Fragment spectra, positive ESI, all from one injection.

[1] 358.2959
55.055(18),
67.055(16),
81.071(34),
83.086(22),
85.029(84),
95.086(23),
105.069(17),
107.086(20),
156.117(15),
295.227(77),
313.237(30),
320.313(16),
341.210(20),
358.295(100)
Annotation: Ion formula probably C20H40NO4+. (p = 0.81). Retention time: 21.6 min.
Annotated peaks: 358.295 precursor | 107.086 C8H11+ | 95.086 C7H11+ | 85.029 C4H5O2+ | 83.086 C6H11+ | 81.071 C6H9+ | 67.055 C5H7+ | 55.055 C4H7+

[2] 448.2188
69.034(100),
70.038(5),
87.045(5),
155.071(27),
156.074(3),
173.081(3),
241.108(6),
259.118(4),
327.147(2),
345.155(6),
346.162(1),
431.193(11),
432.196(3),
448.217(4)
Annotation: Tentatively CC1CC(=O)OC(C)CC(=O)OC(C)CC(=O)OC(C)CC(=O)OC(C)CC(=O)O1 (C20H30O10, [M+NH4]+). Likely class: Carboxylic acids and derivatives. (p = 0.52). Retention time: 21.5 min.
Structure candidates for C20H30O10 [M+NH4]+, most likely first: CC1CC(=O)OC(C)CC(=O)OC(C)CC(=O)OC(C)CC(=O)OC(C)CC(=O)O1 0.52 | something else 0.48
Annotated peaks: 448.217 precursor | 431.193 C20H31O10+ (NH3 lost) | 241.108 C12H17O5+ | 155.071 C8H11O3+ | 87.045 C4H7O2+ | 69.034 C4H5O+

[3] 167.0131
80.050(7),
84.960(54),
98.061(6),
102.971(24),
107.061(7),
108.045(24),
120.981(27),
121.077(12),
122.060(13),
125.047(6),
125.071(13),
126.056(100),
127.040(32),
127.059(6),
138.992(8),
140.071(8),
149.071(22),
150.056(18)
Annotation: Unassigned. Retention time: 22.0 min.

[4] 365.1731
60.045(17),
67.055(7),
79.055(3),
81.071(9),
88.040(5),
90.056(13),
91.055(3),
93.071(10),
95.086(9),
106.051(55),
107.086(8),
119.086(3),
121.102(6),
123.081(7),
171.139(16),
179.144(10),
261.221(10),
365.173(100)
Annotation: Small ions: 171.139 C10H19O2+, 123.081 C8H11O+, 121.102 C9H13+, 119.086 C9H11+, 107.086 C8H11+, 106.051 C3H8NO3+, 95.086 C7H11+, 93.071 C7H9+, 91.055 C7H7+, 90.056 C3H8NO2+, 88.040 C3H6NO2+, 81.071 C6H9+, 79.055 C6H7+, 67.055 C5H7+. Retention time: 21.9 min.

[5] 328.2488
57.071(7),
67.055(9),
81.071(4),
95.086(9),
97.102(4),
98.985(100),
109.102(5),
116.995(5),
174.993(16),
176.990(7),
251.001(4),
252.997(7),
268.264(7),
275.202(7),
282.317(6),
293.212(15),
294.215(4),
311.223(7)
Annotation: Ion C18H34NO4+, likely [M+NH4]+ of C18H30O4; structure open. Much of the strong signal is not assigned to this ion. Retention time: 22.2 min.

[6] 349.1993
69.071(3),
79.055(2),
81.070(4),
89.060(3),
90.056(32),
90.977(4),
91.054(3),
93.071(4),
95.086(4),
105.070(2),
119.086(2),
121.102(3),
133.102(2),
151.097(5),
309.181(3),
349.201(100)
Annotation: Ion formula probably C18H30NaO5+. This ion alone may not settle the call. Retention time: 21.7 min.

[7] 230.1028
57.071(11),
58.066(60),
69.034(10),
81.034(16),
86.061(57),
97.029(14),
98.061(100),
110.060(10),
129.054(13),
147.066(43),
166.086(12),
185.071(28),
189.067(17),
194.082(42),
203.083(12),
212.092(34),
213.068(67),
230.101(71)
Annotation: Losses from the precursor: H2O to 212.092, 2 H2O to 194.082, CH2O2 + H2O to 166.086, C5H8O4 to 98.061. Small ions: 110.060 C6H8NO+, 98.061 C5H8NO+, 97.029 C5H5O2+, 86.061 C4H8NO+, 81.034 C5H5O+, 69.034 C4H5O+, 57.071 C4H9+. Retention time: 21.9 min.

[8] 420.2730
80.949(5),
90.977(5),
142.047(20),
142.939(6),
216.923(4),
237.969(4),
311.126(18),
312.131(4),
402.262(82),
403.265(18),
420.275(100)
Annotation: Ion formula probably C22H39NNaO5+. This scan alone may not settle the call. Retention time: 21.5 min.

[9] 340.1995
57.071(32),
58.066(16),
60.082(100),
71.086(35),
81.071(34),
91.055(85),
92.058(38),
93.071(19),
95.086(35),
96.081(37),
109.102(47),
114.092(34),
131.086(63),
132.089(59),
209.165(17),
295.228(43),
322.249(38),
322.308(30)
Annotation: Small ions: 131.086 C10H11+, 114.092 C6H12NO+, 109.102 C8H13+, 96.081 C6H10N+, 95.086 C7H11+, 93.071 C7H9+, 91.055 C7H7+, 81.071 C6H9+, 71.086 C5H11+, 58.066 C3H8N+, 57.071 C4H9+. Often a marker: 91.055 (benzyl or tropylium); isomers are possible. Retention time: 22.5 min.

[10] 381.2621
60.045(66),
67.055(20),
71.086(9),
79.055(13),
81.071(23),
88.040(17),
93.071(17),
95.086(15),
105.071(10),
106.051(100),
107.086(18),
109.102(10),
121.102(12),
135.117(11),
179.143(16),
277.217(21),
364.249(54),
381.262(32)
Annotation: Small ions: 135.117 C10H15+, 121.102 C9H13+, 109.102 C8H13+, 107.086 C8H11+, 106.051 C3H8NO3+, 105.071 C8H9+, 95.086 C7H11+, 93.071 C7H9+, 88.040 C3H6NO2+, 81.071 C6H9+, 79.055 C6H7+. Retention time: 21.3 min.

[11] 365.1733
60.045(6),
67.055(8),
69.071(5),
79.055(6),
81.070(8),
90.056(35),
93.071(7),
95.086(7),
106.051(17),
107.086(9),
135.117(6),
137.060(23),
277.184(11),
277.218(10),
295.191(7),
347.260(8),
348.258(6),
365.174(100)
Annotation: Small ions: 135.117 C10H15+, 107.086 C8H11+, 106.051 C3H8NO3+, 95.086 C7H11+, 93.071 C7H9+, 90.056 C3H8NO2+, 81.070 C6H9+, 79.055 C6H7+, 69.071 C5H9+, 67.055 C5H7+. Retention time: 21.1 min.

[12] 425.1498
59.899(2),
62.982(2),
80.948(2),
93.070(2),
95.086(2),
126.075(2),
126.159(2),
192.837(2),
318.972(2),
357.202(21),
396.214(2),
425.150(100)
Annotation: Small ions: 95.086 C7H11+, 93.070 C7H9+. Retention time: 21.2 min.

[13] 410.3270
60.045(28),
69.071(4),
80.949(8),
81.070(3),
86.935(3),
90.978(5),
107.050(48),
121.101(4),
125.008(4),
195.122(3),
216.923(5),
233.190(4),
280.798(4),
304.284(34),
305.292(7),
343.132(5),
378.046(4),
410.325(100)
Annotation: Small ions: 107.050 C7H7O+, 81.070 C6H9+, 69.071 C5H9+. Retention time: 21.9 min.

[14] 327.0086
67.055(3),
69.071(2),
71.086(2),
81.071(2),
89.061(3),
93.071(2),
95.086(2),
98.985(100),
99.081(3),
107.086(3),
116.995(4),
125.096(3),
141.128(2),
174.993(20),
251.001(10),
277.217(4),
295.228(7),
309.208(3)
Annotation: Ion formula probably C9H19Cl3O4P+. Retention time: 21.6 min.

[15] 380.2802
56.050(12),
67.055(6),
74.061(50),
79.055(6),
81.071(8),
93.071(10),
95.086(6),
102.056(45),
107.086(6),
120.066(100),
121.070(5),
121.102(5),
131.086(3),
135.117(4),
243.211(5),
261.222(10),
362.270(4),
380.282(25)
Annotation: Ion C22H38NO4+, likely [M+H]+ of C22H37NO4; structure open. Likely class: Carboxylic acids and derivatives. (p = 0.97). Retention time: 21.5 min.
Annotated peaks: 380.282 precursor | 261.222 C18H29O+ (C4H9NO3 lost) | 243.211 C18H27+ (C4H11NO4 lost) | 121.102 C9H13+ | 120.066 C4H10NO3+ | 107.086 C8H11+ | 102.056 C4H8NO2+ | 95.086 C7H11+ | 93.071 C7H9+ | 81.071 C6H9+ | 79.055 C6H7+ | 74.061 C3H8NO+ | 67.055 C5H7+ | 56.050 C3H6N+

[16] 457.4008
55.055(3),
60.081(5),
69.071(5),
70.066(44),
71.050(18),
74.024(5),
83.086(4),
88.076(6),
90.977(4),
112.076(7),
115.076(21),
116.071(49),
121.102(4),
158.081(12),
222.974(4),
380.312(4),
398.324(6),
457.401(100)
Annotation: Ion formula probably C26H53N2O4+. (p = 0.56). Retention time: 22.6 min.
Annotated peaks: 457.401 precursor | 158.081 C7H12NO3+ | 121.102 C9H13+ | 116.071 C5H10NO2+ | 115.076 C6H11O2+ | 112.076 C6H10NO+ | 88.076 C4H10NO+ | 83.086 C6H11+ | 74.024 C2H4NO2+ | 71.050 C4H7O+ | 70.066 C4H8N+ | 69.071 C5H9+ | 60.081 C3H10N+ | 55.055 C4H7+

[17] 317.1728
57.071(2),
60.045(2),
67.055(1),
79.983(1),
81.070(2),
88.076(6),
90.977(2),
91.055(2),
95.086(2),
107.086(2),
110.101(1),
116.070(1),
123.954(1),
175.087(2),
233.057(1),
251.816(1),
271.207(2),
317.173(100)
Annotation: Small ions: 107.086 C8H11+, 95.086 C7H11+, 91.055 C7H7+, 88.076 C4H10NO+, 81.070 C6H9+, 67.055 C5H7+. Often a marker: 91.055 (benzyl or tropylium); isomers are possible. Retention time: 22.2 min.

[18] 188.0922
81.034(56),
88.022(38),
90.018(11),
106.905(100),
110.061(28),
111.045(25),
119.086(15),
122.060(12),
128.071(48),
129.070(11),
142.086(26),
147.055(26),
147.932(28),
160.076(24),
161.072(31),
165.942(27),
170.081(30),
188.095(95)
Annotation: Losses from the precursor: H2O to 170.081, CH2O2 to 142.086, C2H4O2 to 128.071. Small ions: 128.071 C6H10NO2+, 122.060 C7H8NO+, 119.086 C9H11+, 111.045 C6H7O2+, 110.061 C6H8NO+, 81.034 C5H5O+. Retention time: 21.1 min.

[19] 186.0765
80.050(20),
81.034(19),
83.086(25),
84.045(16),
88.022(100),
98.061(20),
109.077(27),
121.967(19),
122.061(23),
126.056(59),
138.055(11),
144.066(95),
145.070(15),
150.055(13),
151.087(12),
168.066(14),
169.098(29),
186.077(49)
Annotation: The ion is C8H12NO4+. (p = 1.00). Retention time: 22.0 min.
Structure candidates, most likely first: N-Acetyl-D-Mannosamine, CC(=O)NC(C=O)C(O)C(O)C(O)CO as [M+H-2H2O]+ 0.22 | 2-Acetamidoglucal, CC(=O)NC1=COC(CO)C(O)C1O as [M+H-H2O]+ 0.06 | CC(=O)NC1C2OCC(O2)C(O)C1O as [M+H-H2O]+ 0.04 | something else 0.68
Annotated peaks: 186.077 precursor | 168.066 C8H10NO3+ (H2O lost) | 150.055 C8H8NO2+ (2 H2O lost) | 144.066 C6H10NO3+ (C2H2O lost) | 138.055 C7H8NO2+ (CH4O2 lost) | 126.056 C6H8NO2+ (C2H4O2 lost) | 122.061 C7H8NO+ (CH2O2 + H2O lost) | 98.061 C5H8NO+ (C3H4O3 lost) | 84.045 C4H6NO+ (C4H6O3 lost) | 83.086 C6H11+ (C2HNO4 lost) | 81.034 C5H5O+ (C3H7NO3 lost) | 80.050 C5H6N+ (C3H6O4 lost)

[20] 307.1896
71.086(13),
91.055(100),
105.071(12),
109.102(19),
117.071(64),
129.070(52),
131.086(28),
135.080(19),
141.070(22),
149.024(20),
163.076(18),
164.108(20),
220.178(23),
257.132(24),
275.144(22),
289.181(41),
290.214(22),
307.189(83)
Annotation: Losses from the precursor: H2O to 289.181. Small ions: 149.024 C8H5O3+, 131.086 C10H11+, 129.070 C10H9+, 117.071 C9H9+, 109.102 C8H13+, 105.071 C8H9+, 91.055 C7H7+, 71.086 C5H11+. Often a marker: 149.024 (phthalate), 91.055 (benzyl or tropylium); isomers are possible. Retention time: 22.4 min.

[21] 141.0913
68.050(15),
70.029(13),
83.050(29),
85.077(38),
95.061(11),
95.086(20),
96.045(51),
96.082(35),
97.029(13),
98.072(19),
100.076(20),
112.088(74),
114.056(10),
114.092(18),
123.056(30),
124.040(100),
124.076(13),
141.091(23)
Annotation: Ion C8H13O2+, likely [M+H]+ of C8H12O2; structure open. Retention time: 22.0 min.

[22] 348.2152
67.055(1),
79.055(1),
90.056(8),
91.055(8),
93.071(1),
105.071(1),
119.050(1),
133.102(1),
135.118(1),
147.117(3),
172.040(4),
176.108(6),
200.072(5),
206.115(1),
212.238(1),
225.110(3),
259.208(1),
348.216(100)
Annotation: Ion C18H31NNaO4+, likely [M+Na]+ of C18H31NO4; structure open. This scan alone may not settle the call. (p = 0.72). Retention time: 22.1 min.
Annotated peaks: 348.216 precursor | 225.110 C10H18NaO4+ (C8H13N lost) | 212.238 C14H30N+ (C4HNaO4 lost) | 176.108 C11H14NO+ (C7H17NaO3 lost) | 147.117 C11H15+ | 135.118 C10H15+ | 133.102 C10H13+ | 119.050 C8H7O+ | 105.071 C8H9+ | 93.071 C7H9+ | 91.055 C7H7+ | 90.056 C3H8NO2+ | 79.055 C6H7+ | 67.055 C5H7+

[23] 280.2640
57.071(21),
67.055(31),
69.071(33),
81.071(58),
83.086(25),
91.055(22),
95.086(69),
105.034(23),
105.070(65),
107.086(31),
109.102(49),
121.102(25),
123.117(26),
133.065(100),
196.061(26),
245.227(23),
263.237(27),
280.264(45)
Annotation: The ion is C18H34NO+. (p = 1.00). Retention time: 22.5 min.
Annotated peaks: 280.264 precursor | 245.227 C18H29+ (H2O + NH3 lost) | 123.117 C9H15+ (C9H19NO lost) | 121.102 C9H13+ (C9H21NO lost) | 109.102 C8H13+ (C10H21NO lost) | 107.086 C8H11+ (C10H23NO lost) | 105.070 C8H9+ (C10H25NO lost) | 95.086 C7H11+ (C11H23NO lost) | 91.055 C7H7+ (C11H27NO lost) | 83.086 C6H11+ (C12H23NO lost) | 81.071 C6H9+ (C12H25NO lost) | 69.071 C5H9+ | 67.055 C5H7+ | 57.071 C4H9+

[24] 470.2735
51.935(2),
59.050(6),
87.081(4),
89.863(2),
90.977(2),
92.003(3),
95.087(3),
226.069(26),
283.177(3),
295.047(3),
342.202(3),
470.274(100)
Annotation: Ion formula probably C22H41NNaO8+. This ion alone may not settle the call. (p = 0.83). Retention time: 21.1 min.
Annotated peaks: 470.274 precursor | 283.177 C12H27O7+ (C10H14NNaO lost) | 95.087 C7H11+ | 87.081 C5H11O+ | 59.050 C3H7O+

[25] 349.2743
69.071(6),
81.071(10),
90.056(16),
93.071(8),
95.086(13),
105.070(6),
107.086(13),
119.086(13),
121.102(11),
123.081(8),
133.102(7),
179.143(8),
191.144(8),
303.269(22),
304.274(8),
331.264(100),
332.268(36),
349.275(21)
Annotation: Ion C22H37O3+, likely [M+H]+ of C22H36O3; structure open. (p = 0.82). Retention time: 22.2 min.
Annotated peaks: 349.275 precursor | 331.264 C22H35O2+ (H2O lost) | 303.269 C21H35O+ (CH2O2 lost) | 191.144 C13H19O+ (C9H18O2 lost) | 179.143 C12H19O+ (C10H18O2 lost) | 133.102 C10H13+ | 123.081 C8H11O+ | 121.102 C9H13+ | 119.086 C9H11+ | 107.086 C8H11+ | 105.070 C8H9+ | 95.086 C7H11+ | 93.071 C7H9+ | 81.071 C6H9+ | 69.071 C5H9+

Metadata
Source: Cyrtopodium glutiniferum
Instrument: Q Exactive Plus
Preparation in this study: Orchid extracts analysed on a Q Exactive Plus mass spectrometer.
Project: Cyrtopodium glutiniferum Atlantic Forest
